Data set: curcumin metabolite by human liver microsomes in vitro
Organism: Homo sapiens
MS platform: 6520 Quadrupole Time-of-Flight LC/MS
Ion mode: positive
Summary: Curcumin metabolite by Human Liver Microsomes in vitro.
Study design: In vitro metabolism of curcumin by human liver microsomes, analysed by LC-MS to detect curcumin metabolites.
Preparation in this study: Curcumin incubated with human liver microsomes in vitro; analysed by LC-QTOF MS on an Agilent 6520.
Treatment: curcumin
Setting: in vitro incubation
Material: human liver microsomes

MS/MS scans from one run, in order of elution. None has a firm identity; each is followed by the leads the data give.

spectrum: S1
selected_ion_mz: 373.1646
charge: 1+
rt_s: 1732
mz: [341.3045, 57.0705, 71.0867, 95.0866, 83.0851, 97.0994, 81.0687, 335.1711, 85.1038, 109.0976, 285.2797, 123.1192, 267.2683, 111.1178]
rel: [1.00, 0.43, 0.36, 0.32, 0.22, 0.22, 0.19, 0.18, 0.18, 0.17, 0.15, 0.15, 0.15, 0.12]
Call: Small ions: 83.0851 C6H11+, 57.0705 C4H9+. No formula scored well. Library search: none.

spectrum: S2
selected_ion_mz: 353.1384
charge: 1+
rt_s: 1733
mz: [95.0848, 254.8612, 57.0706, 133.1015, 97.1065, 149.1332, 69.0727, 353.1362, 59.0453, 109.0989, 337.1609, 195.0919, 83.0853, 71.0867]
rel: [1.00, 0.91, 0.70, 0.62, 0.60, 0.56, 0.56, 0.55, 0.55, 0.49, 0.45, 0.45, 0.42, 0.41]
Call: Best ion formula, uncertain: C21H21O5+. Some main peaks are unassigned, so the spectrum may be mixed.

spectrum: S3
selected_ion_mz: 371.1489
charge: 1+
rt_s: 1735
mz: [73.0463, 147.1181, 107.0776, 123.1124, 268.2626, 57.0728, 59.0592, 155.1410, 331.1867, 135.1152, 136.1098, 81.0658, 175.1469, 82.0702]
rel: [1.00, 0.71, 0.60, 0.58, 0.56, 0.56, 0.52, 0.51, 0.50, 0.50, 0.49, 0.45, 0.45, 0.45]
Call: Small ions: 59.0592 C2H7N2+. No formula scored well. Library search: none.

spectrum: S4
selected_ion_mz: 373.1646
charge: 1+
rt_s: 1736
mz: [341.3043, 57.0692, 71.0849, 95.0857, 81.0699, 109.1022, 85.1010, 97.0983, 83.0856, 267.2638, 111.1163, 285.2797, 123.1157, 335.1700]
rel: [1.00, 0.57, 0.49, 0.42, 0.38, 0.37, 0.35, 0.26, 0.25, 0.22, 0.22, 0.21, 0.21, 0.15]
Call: Small ions: 95.0857 C7H11+, 71.0849 C5H11+, 57.0692 C4H9+. No formula scored well. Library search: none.

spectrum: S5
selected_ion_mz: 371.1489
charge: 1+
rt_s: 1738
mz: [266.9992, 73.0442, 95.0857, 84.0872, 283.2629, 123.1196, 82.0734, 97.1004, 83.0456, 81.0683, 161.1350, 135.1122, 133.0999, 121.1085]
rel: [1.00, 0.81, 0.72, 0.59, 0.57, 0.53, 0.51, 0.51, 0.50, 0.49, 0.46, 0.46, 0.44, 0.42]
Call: Small ions: 135.1122 C5H15N2O2+, 97.1004 C7H13+, 95.0857 C7H11+. No formula scored well. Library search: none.

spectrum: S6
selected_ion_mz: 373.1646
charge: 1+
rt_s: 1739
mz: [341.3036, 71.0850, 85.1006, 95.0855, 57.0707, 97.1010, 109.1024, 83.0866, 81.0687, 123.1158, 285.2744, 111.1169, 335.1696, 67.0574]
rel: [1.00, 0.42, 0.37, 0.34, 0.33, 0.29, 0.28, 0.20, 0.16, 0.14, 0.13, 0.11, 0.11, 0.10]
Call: Small ions: 95.0855 C7H11+, 85.1006 C6H13+, 71.0850 C5H11+. No formula scored well. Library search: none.

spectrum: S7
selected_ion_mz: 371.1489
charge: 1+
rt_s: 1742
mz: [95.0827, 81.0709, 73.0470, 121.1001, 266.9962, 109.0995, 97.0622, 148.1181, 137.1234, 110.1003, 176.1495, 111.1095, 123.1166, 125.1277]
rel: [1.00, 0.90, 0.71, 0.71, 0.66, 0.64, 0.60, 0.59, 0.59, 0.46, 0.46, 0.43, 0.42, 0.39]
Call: Small ions: 123.1166 C9H15+, 121.1001 C9H13+. No formula scored well. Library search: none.

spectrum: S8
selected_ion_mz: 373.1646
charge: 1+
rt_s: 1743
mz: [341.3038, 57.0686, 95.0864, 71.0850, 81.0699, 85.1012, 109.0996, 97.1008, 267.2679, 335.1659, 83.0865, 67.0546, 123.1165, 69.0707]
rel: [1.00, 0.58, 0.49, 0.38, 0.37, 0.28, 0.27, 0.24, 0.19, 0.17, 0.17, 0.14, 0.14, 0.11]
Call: Small ions: 85.1012 C6H13+, 81.0699 C6H9+, 71.0850 C5H11+. No formula scored well. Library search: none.
